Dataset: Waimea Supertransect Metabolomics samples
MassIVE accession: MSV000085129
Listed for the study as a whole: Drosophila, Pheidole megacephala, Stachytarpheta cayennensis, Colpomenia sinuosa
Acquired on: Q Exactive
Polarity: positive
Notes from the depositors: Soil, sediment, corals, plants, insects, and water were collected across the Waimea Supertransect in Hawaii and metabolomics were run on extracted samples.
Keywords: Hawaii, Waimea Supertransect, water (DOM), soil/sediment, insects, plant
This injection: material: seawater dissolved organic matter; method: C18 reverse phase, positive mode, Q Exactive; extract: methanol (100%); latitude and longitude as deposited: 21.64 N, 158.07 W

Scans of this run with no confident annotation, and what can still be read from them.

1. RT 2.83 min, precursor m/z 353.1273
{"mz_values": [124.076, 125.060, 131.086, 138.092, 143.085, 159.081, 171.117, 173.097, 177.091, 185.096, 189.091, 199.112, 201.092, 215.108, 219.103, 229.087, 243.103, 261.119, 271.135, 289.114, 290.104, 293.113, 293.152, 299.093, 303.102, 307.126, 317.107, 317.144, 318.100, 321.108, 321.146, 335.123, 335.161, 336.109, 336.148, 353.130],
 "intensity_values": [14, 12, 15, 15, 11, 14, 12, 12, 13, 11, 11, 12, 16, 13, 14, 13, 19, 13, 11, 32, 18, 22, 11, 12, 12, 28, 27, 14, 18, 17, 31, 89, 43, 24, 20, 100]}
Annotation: Reads as calcium adduct ion (CaC17H24NO3Na+).

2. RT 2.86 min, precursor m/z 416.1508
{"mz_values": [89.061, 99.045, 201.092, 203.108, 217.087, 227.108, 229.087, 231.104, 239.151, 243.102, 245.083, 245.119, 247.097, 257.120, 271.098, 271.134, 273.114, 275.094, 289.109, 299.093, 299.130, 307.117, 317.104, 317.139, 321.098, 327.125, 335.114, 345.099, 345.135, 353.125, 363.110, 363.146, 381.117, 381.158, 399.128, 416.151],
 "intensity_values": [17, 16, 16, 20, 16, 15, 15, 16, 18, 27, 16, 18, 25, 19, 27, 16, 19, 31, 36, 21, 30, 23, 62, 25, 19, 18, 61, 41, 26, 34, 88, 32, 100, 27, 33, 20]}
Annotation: By mass alone: 99.045 C5H7O2+, 89.061 C4H9O2+.

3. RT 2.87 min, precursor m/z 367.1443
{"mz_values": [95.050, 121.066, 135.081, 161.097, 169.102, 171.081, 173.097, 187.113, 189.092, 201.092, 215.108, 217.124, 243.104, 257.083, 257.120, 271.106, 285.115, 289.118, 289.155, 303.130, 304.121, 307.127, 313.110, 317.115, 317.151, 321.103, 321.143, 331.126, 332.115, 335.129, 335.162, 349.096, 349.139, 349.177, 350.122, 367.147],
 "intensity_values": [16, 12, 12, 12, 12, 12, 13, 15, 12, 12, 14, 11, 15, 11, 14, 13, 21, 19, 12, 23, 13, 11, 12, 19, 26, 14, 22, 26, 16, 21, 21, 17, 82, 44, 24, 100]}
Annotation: Tentative composition C21H20FN2O3+. A better scan would help confirm this.
Peak formulas, by exact mass: 243.104 C18H13N+• | 257.120 C19H15N+• | 285.115 C20H15NO+• | 303.130 C20H16FN2+ | 307.127 C19H16FN2O+ | 313.110 C21H15NO2+• | 321.103 C19H14FN2O2+ | 331.126 C21H16FN2O+ | 350.122 C21H17FNO3+ | 367.147 precursor

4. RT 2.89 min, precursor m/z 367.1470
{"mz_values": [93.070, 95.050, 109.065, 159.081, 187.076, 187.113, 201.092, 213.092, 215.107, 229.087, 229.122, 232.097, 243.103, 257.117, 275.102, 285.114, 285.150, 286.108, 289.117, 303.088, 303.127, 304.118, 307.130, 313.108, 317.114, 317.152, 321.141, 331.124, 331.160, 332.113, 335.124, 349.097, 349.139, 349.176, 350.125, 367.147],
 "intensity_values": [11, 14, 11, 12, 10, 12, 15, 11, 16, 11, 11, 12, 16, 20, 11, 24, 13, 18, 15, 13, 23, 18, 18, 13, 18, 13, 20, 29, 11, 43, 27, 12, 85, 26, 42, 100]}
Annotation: Tentative composition C21H20FN2O3+. A better scan would help confirm this.

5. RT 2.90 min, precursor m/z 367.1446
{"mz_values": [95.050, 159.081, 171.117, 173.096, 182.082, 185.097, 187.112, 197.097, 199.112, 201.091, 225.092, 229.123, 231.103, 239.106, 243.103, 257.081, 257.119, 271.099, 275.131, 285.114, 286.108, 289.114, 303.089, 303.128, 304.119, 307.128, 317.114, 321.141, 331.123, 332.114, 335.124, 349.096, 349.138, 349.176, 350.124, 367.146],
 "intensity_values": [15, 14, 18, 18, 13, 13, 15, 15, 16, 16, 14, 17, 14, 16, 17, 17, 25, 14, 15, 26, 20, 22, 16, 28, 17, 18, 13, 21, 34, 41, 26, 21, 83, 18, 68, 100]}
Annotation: Tentative composition C21H20FN2O3+. A better scan would help confirm this.
Peak formulas, by exact mass: 171.117 C13H15+ | 173.096 C12H13O+ | 182.082 C9H12NO3+ | 187.112 C13H15O+ | 199.112 C14H15O+ | 201.091 C13H13O2+ | 231.103 C14H15O3+ | 239.106 C16H15O2+ | 243.103 C15H15O3+ | 257.119 C16H17O3+ | 271.099 C19H13NO+• | 289.114 C19H14FN2+ | 303.089 C19H13NO3+• | 321.141 C20H18FN2O+ | 331.123 C21H17NO3+• | 349.138 C21H18FN2O2+ | 367.146 precursor

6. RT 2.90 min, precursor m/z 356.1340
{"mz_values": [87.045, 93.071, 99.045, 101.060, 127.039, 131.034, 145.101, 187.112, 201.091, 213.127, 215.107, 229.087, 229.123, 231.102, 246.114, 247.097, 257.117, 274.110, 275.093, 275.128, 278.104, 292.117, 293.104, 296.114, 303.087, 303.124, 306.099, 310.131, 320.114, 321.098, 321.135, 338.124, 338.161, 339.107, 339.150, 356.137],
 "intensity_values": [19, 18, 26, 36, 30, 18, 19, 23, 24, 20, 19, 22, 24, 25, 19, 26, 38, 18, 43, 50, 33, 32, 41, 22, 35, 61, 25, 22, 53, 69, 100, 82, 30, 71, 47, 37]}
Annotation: Ion formula C16H22NO8+; adduct and structure open.
Peak formulas, by exact mass: 87.045 C4H7O2+ | 93.071 C7H9+ | 99.045 C5H7O2+ | 101.060 C5H9O2+ | 127.039 C6H7O3+ | 131.034 C5H7O4+ | 145.101 C11H13+ | 187.112 C13H15O+ | 201.091 C13H13O2+ | 213.127 C15H17O+ | 215.107 C14H15O2+ | 229.087 C14H13O3+ | 229.123 C15H17O2+ | 231.102 C14H15O3+ | 246.114 C14H16NO3+ | 247.097 C14H15O4+ | 275.093 C15H15O5+ | 278.104 C14H16NO5+ | 293.104 C15H17O6+ | 296.114 C14H18NO6+ | 303.087 C16H15O6+ | 306.099 C15H16NO6+ | 310.131 C15H20NO6+ | 320.114 C16H18NO6+ | 321.098 C16H17O7+ | 338.124 C16H20NO7+ | 339.107 C16H19O8+ | 356.137 precursor

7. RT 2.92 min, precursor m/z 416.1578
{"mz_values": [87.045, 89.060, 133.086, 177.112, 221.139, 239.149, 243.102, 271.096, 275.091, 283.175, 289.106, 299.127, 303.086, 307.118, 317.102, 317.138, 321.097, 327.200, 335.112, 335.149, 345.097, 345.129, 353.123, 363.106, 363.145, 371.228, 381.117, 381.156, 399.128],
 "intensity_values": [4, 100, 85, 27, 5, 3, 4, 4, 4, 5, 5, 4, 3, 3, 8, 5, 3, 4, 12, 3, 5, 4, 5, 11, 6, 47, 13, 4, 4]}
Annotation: Ion C18H26NO10+, likely [M+NH4]+ of C18H22O10; structure open. A better scan would help confirm this.
Peak formulas, by exact mass: 87.045 C4H7O2+ | 89.060 C4H9O2+ | 133.086 C6H13O3+ | 177.112 C8H17O4+ | 221.139 C10H21O5+ | 275.091 C15H15O5+ | 289.106 C16H17O5+ | 317.102 C17H17O6+ | 335.112 C17H19O7+ | 345.097 C18H17O7+ | 353.123 C17H21O8+ | 399.128 C18H23O10+

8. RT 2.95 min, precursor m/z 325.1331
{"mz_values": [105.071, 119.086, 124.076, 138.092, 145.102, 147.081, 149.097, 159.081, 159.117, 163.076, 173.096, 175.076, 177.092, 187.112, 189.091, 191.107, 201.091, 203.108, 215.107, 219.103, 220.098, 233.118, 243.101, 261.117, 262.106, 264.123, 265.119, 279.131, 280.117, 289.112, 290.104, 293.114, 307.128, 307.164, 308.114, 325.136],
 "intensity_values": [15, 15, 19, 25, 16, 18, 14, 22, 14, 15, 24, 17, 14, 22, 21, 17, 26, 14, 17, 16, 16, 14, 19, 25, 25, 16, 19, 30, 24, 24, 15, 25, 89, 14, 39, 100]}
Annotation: Reads as calcium adduct ion (CaC10H27N3O4S+).

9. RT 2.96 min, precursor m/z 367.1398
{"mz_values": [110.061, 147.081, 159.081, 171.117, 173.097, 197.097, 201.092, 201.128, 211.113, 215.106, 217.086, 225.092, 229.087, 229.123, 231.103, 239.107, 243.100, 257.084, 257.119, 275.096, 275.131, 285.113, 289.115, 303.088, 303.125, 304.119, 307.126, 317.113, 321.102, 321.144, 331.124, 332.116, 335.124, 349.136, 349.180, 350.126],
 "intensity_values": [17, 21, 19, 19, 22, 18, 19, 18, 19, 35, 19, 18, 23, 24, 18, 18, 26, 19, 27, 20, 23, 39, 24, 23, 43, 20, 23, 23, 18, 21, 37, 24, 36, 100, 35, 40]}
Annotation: Precursor loses CH2O2 + H2O to 303.125. By mass alone: 171.117 C13H15+.

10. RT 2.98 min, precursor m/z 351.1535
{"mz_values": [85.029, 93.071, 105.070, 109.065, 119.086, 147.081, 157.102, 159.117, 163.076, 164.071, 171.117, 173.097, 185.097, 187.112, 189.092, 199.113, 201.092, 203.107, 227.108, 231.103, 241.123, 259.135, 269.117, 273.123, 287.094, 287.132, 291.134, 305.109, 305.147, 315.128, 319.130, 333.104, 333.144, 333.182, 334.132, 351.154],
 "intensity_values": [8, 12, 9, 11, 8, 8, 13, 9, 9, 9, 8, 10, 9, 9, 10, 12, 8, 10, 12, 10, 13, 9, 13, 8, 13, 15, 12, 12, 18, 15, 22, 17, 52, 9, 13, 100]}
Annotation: Likely metal adduct ion.

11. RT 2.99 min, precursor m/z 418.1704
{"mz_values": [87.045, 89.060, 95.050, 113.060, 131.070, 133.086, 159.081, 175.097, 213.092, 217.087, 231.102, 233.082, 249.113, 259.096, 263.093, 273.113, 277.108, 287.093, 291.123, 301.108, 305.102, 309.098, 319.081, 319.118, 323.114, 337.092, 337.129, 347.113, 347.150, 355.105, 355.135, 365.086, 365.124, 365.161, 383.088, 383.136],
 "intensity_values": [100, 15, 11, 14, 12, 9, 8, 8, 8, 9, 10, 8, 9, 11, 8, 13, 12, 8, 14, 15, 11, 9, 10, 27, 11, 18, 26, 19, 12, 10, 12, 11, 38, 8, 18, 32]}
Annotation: Ion C18H28NO10+, likely [M+NH4]+ of C18H24O10; structure open.
Peak formulas, by exact mass: 87.045 C4H7O2+ | 89.060 C4H9O2+ | 95.050 C6H7O+ | 113.060 C6H9O2+ | 131.070 C6H11O3+ | 133.086 C6H13O3+ | 159.081 C11H11O+ | 175.097 C8H15O4+ | 213.092 C14H13O2+ | 217.087 C13H13O3+ | 249.113 C14H17O4+ | 259.096 C15H15O4+ | 273.113 C16H17O4+ | 277.108 C15H17O5+ | 287.093 C16H15O5+ | 291.123 C16H19O5+ | 301.108 C17H17O5+ | 305.102 C16H17O6+ | 309.098 C15H17O7+ | 319.081 C16H15O7+ | 319.118 C17H19O6+ | 323.114 C16H19O7+ | 337.092 C16H17O8+ | 337.129 C17H21O7+ | 347.113 C18H19O7+ | 355.105 C16H19O9+ | 365.124 C18H21O8+ | 383.136 C18H23O9+

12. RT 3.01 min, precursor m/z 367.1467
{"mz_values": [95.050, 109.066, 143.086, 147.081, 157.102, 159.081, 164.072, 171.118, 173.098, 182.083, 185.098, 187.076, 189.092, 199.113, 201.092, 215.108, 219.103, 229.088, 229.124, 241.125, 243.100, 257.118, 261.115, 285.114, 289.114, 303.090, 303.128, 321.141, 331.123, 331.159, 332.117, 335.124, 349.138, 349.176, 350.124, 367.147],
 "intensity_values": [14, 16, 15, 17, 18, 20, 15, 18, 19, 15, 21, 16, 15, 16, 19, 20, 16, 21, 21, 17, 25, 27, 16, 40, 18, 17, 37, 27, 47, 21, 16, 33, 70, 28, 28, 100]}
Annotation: Tentative composition C21H20FN2O3+. A better scan would help confirm this.
Peak formulas, by exact mass: 182.083 C9H12NO3+ | 219.103 C13H15O3+ | 229.088 C14H13O3+ | 257.118 C16H17O3+ | 285.114 C20H15NO+• | 289.114 C19H14FN2+ | 303.090 C19H13NO3+• | 321.141 C20H18FN2O+ | 331.123 C21H17NO3+• | 349.138 C21H18FN2O2+ | 367.147 precursor

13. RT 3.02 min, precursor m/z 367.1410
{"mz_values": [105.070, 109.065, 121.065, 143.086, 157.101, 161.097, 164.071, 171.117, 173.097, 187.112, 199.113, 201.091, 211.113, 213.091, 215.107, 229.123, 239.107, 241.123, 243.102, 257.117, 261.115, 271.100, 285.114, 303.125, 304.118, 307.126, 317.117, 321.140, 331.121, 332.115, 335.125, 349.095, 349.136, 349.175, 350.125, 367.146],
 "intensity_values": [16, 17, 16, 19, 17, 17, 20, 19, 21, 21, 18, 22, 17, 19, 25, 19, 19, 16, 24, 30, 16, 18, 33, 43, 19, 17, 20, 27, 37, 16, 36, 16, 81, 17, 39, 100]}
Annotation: Precursor loses 2 H2O to 331.121, CH2O2 + H2O to 303.125. By mass alone: 171.117 C13H15+, 157.101 C12H13+, 143.086 C11H11+, 109.065 C7H9O+, 105.070 C8H9+.

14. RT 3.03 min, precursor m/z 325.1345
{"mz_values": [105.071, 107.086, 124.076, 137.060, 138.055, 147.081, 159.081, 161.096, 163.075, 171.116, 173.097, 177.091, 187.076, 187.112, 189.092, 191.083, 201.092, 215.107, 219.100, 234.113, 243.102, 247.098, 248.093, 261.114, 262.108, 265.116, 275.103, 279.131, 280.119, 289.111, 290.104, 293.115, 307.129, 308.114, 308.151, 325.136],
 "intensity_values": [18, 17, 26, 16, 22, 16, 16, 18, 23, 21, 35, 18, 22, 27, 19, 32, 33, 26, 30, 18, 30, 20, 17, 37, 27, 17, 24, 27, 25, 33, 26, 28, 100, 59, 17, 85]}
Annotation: Precursor loses CH2O2 to 279.131. By mass alone: 107.086 C8H11+, 105.071 C8H9+.

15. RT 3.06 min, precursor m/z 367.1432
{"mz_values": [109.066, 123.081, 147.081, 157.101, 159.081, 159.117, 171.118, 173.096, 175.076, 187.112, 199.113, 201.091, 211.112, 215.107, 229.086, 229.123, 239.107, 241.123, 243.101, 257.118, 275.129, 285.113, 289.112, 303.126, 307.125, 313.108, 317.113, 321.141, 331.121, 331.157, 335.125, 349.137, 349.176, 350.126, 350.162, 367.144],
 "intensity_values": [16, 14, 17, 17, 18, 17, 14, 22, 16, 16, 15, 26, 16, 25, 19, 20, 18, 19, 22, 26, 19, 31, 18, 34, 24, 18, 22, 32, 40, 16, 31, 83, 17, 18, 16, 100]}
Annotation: By mass alone: 171.118 C13H15+, 159.117 C12H15+, 157.101 C12H13+, 109.066 C7H9O+.

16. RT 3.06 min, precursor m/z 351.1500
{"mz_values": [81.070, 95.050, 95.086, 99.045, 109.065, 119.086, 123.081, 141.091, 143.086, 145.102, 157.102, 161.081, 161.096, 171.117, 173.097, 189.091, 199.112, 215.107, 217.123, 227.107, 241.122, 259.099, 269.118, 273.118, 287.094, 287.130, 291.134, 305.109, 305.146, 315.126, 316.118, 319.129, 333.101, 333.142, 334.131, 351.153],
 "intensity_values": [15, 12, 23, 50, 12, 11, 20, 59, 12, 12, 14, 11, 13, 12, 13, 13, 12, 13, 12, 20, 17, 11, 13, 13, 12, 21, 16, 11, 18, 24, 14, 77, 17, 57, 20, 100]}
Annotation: Likely metal adduct ion.
